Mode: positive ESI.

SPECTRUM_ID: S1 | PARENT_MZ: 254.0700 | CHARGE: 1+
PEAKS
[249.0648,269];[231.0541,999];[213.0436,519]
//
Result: Likely metal adduct ion. Confidence 0.73. tR 2.7 min.

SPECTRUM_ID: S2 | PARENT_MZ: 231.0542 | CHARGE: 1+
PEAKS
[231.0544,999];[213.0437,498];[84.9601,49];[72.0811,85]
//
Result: Likely metal adduct ion. A better scan would help confirm this. Confidence 0.93. tR 2.7 min.

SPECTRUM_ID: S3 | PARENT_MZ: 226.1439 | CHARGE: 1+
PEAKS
[195.1208,53];[194.1179,999] = C11H16NO2+ (CH4O lost);[166.1230,196] = C10H16NO+ (C2H4O2 lost);[152.1060,58];[138.1281,155] = C9H16N+ (C3H4O3 lost);[126.0916,453] = C7H12NO+ (C5H8O2 lost);[124.1126,132] = C8H14N+ (C4H6O3 lost);[98.0601,110] = C5H8NO+ (C7H12O2 lost)
[97.1013,150] = C7H13+ (C5H7NO3 lost);[90.9768,57];[83.0859,138] = C6H11+ (C6H9NO3 lost);[55.0549,149] = C4H7+ (C8H13NO3 lost)
//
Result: Likely formula C12H19NO3 ([M+H]+, ion C12H20NO3+). Confidence 0.88. tR 2.7 min.

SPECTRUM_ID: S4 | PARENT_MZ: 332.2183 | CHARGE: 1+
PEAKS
[201.1238,258] = C9H17N2O3+ (C6H13NO2 lost);[173.1286,999] = C8H17N2O2+ (C7H13NO3 lost);[86.0966,472] = C5H12N+;[60.0449,67] = C2H6NO+
//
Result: Tentatively Ser-Ile-Leu, CCC(C)C(NC(=O)C(N)CO)C(=O)NC(CC(C)C)C(=O)O or a related isomer (C15H29N3O5, [M+H]+). Likely class: Carboxylic acids and derivatives. Confidence 0.51. tR 2.7 min.
Ranked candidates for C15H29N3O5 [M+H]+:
- Ser-Ile-Ile, CCC(C)C(NC(=O)C(NC(=O)C(N)CO)C(C)CC)C(=O)O 0.16
- Ser-Ile-Leu, CCC(C)C(NC(=O)C(N)CO)C(=O)NC(CC(C)C)C(=O)O 0.10
- Ser-Leu-Leu, CC(C)CC(NC(=O)C(CC(C)C)NC(=O)C(N)CO)C(=O)O 0.04
- Ser-Leu-Ile, CCC(C)C(NC(=O)C(CC(C)C)NC(=O)C(N)CO)C(=O)O 0.04
- none of these 0.66

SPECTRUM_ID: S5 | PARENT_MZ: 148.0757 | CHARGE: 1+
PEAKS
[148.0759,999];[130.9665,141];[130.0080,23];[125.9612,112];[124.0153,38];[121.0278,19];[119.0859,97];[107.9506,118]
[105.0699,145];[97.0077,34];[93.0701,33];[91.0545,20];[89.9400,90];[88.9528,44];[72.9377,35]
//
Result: Tentative composition C9H10NO+. tR 2.8 min.

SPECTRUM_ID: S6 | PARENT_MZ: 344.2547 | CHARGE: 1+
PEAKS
[326.1601,59];[213.1604,223] = C11H21N2O2+ (C6H13NO2 lost);[185.1650,809] = C10H21N2O+ (C7H13NO3 lost);[86.0967,999] = C5H12N+;[72.0811,437] = C4H10N+;[70.0654,43] = C4H8N+
//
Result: Tentatively Val-Leu-Ile, CCC(C)C(NC(=O)C(CC(C)C)NC(=O)C(N)C(C)C)C(=O)O or a related isomer (C17H33N3O4, [M+H]+). Likely class: Polypeptides. Confidence 0.52. tR 2.8 min.
Ranked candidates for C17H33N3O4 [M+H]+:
- Val-Ile-Ile, CCC(C)C(NC(=O)C(NC(=O)C(N)C(C)C)C(C)CC)C(=O)O 0.06
- Val-Ile-Leu, CCC(C)C(NC(=O)C(N)C(C)C)C(=O)NC(CC(C)C)C(=O)O 0.04
- Val-Leu-Ile, CCC(C)C(NC(=O)C(CC(C)C)NC(=O)C(N)C(C)C)C(=O)O 0.03
- none of these 0.87

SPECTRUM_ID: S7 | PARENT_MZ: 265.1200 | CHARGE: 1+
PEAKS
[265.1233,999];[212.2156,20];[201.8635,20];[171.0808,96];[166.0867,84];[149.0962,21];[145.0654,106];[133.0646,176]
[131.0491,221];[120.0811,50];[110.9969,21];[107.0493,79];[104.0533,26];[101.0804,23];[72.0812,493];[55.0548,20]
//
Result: Fragments with one fitting formula: 120.0811 C8H10N+, 107.0493 C7H7O+, 72.0812 C4H10N+. tR 2.8 min.

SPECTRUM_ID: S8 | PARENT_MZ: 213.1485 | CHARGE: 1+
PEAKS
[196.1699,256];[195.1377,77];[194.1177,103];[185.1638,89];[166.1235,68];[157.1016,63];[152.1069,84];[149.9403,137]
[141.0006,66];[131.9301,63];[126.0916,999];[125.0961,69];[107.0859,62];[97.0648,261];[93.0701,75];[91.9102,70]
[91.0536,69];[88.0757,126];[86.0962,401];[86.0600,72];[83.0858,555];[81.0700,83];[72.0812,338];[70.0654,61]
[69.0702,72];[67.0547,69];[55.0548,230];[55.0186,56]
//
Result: Fragments with one fitting formula: 166.1235 C10H16NO+, 107.0859 C8H11+, 97.0648 C6H9O+, 93.0701 C7H9+, 83.0858 C6H11+, 81.0700 C6H9+, 69.0702 C5H9+, 67.0547 C5H7+, 55.0548 C4H7+, 55.0186 C3H3O+. tR 2.8 min.

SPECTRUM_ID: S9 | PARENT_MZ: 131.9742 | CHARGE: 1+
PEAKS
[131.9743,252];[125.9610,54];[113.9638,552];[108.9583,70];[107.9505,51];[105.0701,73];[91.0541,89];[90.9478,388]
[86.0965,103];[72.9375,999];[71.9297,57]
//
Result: Likely inorganic or metal-containing ion. Confidence 0.80. tR 2.8 min.

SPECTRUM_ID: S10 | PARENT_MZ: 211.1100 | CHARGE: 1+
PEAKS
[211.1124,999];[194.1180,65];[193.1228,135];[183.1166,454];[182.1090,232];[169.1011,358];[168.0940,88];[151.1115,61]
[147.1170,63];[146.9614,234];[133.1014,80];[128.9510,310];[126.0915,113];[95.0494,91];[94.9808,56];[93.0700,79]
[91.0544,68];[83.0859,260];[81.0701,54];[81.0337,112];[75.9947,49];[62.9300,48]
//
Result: Fragments with one fitting formula: 169.1011 C13H13+, 147.1170 C11H15+, 133.1014 C10H13+, 95.0494 C6H7O+, 93.0700 C7H9+, 91.0544 C7H7+, 83.0859 C6H11+, 81.0701 C6H9+, 81.0337 C5H5O+. tR 2.8 min.

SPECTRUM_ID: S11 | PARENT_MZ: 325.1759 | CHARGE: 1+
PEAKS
[182.0815,683] = C9H12NO3+ (C7H13NO2 lost);[164.0708,999] = C9H10NO2+ (C7H15NO3 lost);[136.0761,95] = C8H10NO+ (C8H15NO4 lost);[126.0912,127] = C7H12NO+ (C9H13NO4 lost);[83.0858,58] = C6H11+
//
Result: Tentative composition C16H25N2O5+. The call may need more than this one scan. Confidence 0.72. tR 2.8 min.

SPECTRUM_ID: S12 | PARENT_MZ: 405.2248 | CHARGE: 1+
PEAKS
[405.2253,999] = C21H34NaO6+ (precursor);[387.2148,112] = C21H32NaO5+ (H2O lost);[75.9491,5];[70.0659,5]
//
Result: Likely formula C21H34O6 ([M+Na]+, ion C21H34NaO6+). Confidence 0.71. tR 2.9 min.
Ranked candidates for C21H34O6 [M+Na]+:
- Stemphyloxin I, CCC(CO)C1C(C)(O)C(=O)C2CC(C)(O)CC(C)C2C1(C)C(=O)C=CO 0.38
- Bicycloalternarene A, CC(C)=CCCC(C)(O)C(O)CCC(C)(O)C1CC2=C(CCC(O)C2=O)O1 0.05
- stemphyloxin II, CCC(CO)C1C2(C)C(=O)C(=CO)C(O)(C3CC(C)(O)CC(C)C32)C1(C)O 0.03
- none of these 0.54

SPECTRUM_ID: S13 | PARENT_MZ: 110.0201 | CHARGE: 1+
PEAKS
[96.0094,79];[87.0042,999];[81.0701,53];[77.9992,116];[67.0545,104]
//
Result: Probably not a sample metabolite as such: magnesium adduct ion, MgC2H4N3O+. A better scan would help confirm this. Confidence 0.90. tR 2.9 min.

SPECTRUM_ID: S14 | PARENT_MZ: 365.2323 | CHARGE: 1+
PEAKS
[365.2337,694] = C21H33O5+ (precursor);[347.2220,404] = C21H31O4+ (H2O lost);[329.2108,648] = C21H29O3+ (2 H2O lost);[311.2004,999] = C21H27O2+ (3 H2O lost);[293.1914,140] = C21H25O+ (H8O4 lost);[283.2072,240] = C20H27O+ (CH6O4 lost);[265.1967,128] = C20H25+ (CH8O5 lost);[257.1899,535] = C18H25O+ (C3H8O4 lost)
[251.1808,97] = C19H23+ (C2H10O5 lost);[239.1797,138] = C18H23+ (C3H10O5 lost);[195.0845,265];[194.0822,110];[183.1164,97] = C14H15+ (C7H18O5 lost);[173.1285,608];[169.1010,120] = C13H13+ (C8H20O5 lost);[166.0862,100]
[159.1168,109] = C12H15+;[157.1016,258] = C12H13+;[147.1174,130] = C11H15+;[145.1018,114] = C11H13+;[143.0858,103] = C11H11+;[133.1015,265] = C10H13+;[121.1014,138] = C9H13+;[107.0858,311] = C8H11+
[93.0699,119] = C7H9+;[91.0543,102] = C7H7+;[86.0967,99];[81.0700,225] = C6H9+
//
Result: Likely formula C21H32O5 ([M+H]+, ion C21H33O5+). Confidence 0.82. tR 2.9 min.
Ranked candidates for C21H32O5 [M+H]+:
- 18-Hydroxy-11-dehydrotetrahydrocorticosterone, CC12CCC(O)CC1CCC1C2C(=O)CC2(CO)C(C(=O)CO)CCC12 0.14
- Tetrahydrocortisone, CC12CCC(O)CC1CCC1C2C(=O)CC2(C)C1CCC2(O)C(=O)CO 0.08
- Tetrahydroaldosterone, CC12CCC(O)CC1CCC1C2C2CC3(C(O)O2)C(C(=O)CO)CCC13 0.04
- none of these 0.74

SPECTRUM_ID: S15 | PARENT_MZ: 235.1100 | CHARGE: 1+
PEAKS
[235.1080,999] = C12H15N2O3+ (precursor);[217.1181,104];[217.0980,737] = C12H13N2O2+ (H2O lost);[192.1383,71];[191.0817,446] = C10H11N2O2+ (C2H4O lost);[189.1296,60];[175.1124,52];[171.1160,76]
[147.0918,87] = C9H11N2+ (C3H4O3 lost);[69.0836,54];[58.9604,52]
//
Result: Likely formula C12H14N2O3 ([M+H]+, ion C12H15N2O3+). Confidence 0.83. tR 2.9 min.

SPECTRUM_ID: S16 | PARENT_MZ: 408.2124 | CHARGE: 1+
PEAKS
[382.7073,80];[380.3318,69];[362.6778,66];[277.1180,86] = C14H17N2O4+ (C6H13NO2 lost);[257.2827,72];[243.1337,145] = C11H19N2O4+ (C9H11NO2 lost);[231.1116,106];[222.7523,72]
[215.1391,305] = C10H19N2O3+ (C10H11NO3 lost);[166.0862,105] = C9H12NO2+;[120.0807,79] = C8H10N+;[86.0967,999] = C5H12N+;[55.9634,57];[51.9408,49]
//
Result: Tentatively Ile-Glu-Phe, CCC(C)C(N)C(=O)NC(CCC(=O)O)C(=O)NC(Cc1ccccc1)C(=O)O or a related isomer (C20H29N3O6, [M+H]+). Confidence 0.52. tR 2.9 min.
Ranked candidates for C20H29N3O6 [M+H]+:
- Ile-Glu-Phe, CCC(C)C(N)C(=O)NC(CCC(=O)O)C(=O)NC(Cc1ccccc1)C(=O)O 0.34
- Leu-Glu-Phe, CC(C)CC(N)C(=O)NC(CCC(=O)O)C(=O)NC(Cc1ccccc1)C(=O)O 0.09
- Glu-Ile-Phe, CCC(C)C(NC(=O)C(N)CCC(=O)O)C(=O)NC(Cc1ccccc1)C(=O)O 0.04
- none of these 0.53

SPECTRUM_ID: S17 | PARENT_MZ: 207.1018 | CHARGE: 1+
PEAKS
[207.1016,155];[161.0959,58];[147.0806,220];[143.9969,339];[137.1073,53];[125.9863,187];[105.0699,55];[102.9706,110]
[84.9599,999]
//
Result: Probably not a sample metabolite as such: calcium adduct ion, CaC6H19N2O3+. Confidence 0.75. tR 3.0 min.

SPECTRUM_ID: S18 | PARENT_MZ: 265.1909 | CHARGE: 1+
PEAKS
[265.1912,999] = C15H25N2O2+ (precursor);[167.2153,24];[165.1388,551] = C10H17N2+ (C5H8O2 lost);[136.8392,22];[135.0805,44] = C9H11O+ (C6H14N2O lost);[109.0762,106] = C6H9N2+ (C9H16O2 lost);[101.0598,349] = C5H9O2+ (C10H16N2 lost);[83.0494,53] = C5H7O+ (C10H18N2O lost)
[59.0497,28] = C3H7O+;[55.0548,268] = C4H7+
//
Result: Tentative composition C15H25N2O2+. Confidence 0.63. tR 3.0 min.

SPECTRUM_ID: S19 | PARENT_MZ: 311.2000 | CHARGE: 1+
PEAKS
[311.2008,999] = C21H27O2+ (precursor);[283.2038,78];[265.1935,85];[252.1860,76];[251.1800,105] = C19H23+ (C2H4O2 lost);[209.1333,68] = C16H17+ (C5H10O2 lost);[195.1177,74] = C15H15+ (C6H12O2 lost);[188.0715,69]
[181.0235,511];[169.1016,89] = C13H13+ (C8H14O2 lost);[159.1178,61] = C12H15+ (C9H12O2 lost);[157.1016,70] = C12H13+ (C9H14O2 lost);[155.0867,60] = C12H11+ (C9H16O2 lost);[133.1021,64] = C10H13+ (C11H14O2 lost);[131.0859,59] = C10H11+ (C11H16O2 lost);[119.0860,50] = C9H11+ (C12H16O2 lost)
[107.0860,74] = C8H11+;[105.0699,57] = C8H9+;[83.0858,62] = C6H11+;[81.0702,90] = C6H9+;[55.0547,50] = C4H7+
//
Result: Tentative composition C21H27O2+. Confidence 0.74. tR 3.0 min.

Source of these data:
Sample origin: Rattus norvegicus
Mass spectrometer: Q Exactive
Preparation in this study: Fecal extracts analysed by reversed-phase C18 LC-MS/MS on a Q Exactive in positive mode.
Treatment: control diet
Material: feces
Setting: normal light-dark cycle
Project: ONR Primary - Rat - fecal
MassIVE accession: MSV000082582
